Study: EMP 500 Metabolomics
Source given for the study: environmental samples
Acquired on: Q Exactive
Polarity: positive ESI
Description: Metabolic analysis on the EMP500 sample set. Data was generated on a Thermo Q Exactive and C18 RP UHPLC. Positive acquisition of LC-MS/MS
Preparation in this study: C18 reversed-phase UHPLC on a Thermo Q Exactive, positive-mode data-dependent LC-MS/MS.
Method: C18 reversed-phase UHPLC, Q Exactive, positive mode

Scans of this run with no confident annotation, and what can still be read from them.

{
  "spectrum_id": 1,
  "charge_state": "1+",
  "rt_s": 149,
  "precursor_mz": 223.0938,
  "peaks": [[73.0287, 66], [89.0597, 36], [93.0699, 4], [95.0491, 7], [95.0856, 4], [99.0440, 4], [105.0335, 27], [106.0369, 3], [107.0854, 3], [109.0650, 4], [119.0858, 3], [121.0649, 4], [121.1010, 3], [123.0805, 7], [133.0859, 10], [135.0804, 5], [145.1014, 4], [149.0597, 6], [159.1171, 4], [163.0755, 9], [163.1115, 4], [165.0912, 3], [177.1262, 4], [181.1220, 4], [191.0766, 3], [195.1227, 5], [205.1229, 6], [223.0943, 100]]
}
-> Ion C10H16NaO4+, likely [M+Na]+ of C10H16O4; structure open. (p = 0.77).
Peak formulas, by exact mass: 223.0943 = C10H16NaO4+ precursor | 165.0912 = C10H13O2+ (loss of H3NaO2) | 163.0755 = C10H11O2+ (loss of H5NaO2) | 149.0597 = C9H9O2+ (loss of CH7NaO2) | 135.0804 = C9H11O+ (loss of CH5NaO3) | 133.0859 = C6H13O3+ (loss of C4H3NaO) | 123.0805 = C8H11O+ | 121.1010 = C9H13+ | 121.0649 = C8H9O+ | 119.0858 = C9H11+ | 109.0650 = C7H9O+ | 107.0854 = C8H11+ | 105.0335 = C7H5O+ | 99.0440 = C5H7O2+ | 95.0856 = C7H11+ | 95.0491 = C6H7O+ | 93.0699 = C7H9+ | 89.0597 = C4H9O2+ | 73.0287 = C3H5O2+

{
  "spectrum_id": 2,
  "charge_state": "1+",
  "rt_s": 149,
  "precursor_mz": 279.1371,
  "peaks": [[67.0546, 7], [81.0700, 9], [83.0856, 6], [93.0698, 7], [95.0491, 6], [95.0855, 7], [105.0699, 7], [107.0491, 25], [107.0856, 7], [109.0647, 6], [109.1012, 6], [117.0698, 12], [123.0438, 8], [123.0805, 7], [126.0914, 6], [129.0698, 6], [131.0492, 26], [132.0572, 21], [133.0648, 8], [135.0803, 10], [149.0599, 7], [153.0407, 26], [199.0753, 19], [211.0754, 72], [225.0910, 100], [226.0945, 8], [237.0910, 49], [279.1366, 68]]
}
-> Ion C19H19O2+, likely [M+H]+ of C19H18O2; structure open. (p = 0.77).
Chance of each structure: Oc1ccc2cc1Oc1ccc(cc1)CCC=CC=CC2 as [M+H]+ 17% | Oc1ccc2cc1Oc1ccc(cc1)CCC=CC(O)CC2 as [M+H-H2O]+ 4% | not listed 79%
Peak formulas, by exact mass: 279.1366 = C19H19O2+ precursor | 237.0910 = C16H13O2+ (loss of C3H6) | 225.0910 = C15H13O2+ (loss of C4H6) | 211.0754 = C14H11O2+ (loss of C5H8) | 199.0753 = C13H11O2+ (loss of C6H8) | 149.0599 = C9H9O2+ | 135.0803 = C9H11O+ | 133.0648 = C9H9O+ | 132.0572 = C9H8O+• | 131.0492 = C9H7O+ | 129.0698 = C10H9+ | 123.0805 = C8H11O+ | 123.0438 = C7H7O2+ | 117.0698 = C9H9+ | 109.1012 = C8H13+ | 109.0647 = C7H9O+ | 107.0856 = C8H11+ | 107.0491 = C7H7O+ | 105.0699 = C8H9+ | 95.0855 = C7H11+ | 95.0491 = C6H7O+ | 93.0698 = C7H9+ | 83.0856 = C6H11+ | 81.0700 = C6H9+ | 67.0546 = C5H7+

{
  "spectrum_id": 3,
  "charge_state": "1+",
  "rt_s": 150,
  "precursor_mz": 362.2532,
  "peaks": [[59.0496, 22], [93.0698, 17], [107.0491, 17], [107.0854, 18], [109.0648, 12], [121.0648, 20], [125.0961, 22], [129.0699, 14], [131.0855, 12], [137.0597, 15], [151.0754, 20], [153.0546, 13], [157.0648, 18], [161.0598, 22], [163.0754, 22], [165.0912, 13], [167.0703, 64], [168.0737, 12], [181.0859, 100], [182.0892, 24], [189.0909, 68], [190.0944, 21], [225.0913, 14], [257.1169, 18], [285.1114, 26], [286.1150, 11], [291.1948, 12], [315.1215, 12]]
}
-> Ion C18H36NO6+, likely [M+NH4]+ of C18H32O6; structure open. This scan alone may not settle the call. (p = 0.90).
Peak formulas, by exact mass: 291.1948 = C18H27O3+ (loss of H9NO3) | 189.0909 = C12H13O2+ | 181.0859 = C10H13O3+ | 167.0703 = C9H11O3+ | 165.0912 = C10H13O2+ | 163.0754 = C10H11O2+ | 161.0598 = C10H9O2+ | 157.0648 = C11H9O+ | 153.0546 = C8H9O3+ | 151.0754 = C9H11O2+ | 137.0597 = C8H9O2+ | 131.0855 = C10H11+ | 129.0699 = C10H9+ | 125.0961 = C8H13O+ | 121.0648 = C8H9O+ | 109.0648 = C7H9O+ | 107.0854 = C8H11+ | 107.0491 = C7H7O+ | 93.0698 = C7H9+ | 59.0496 = C3H7O+
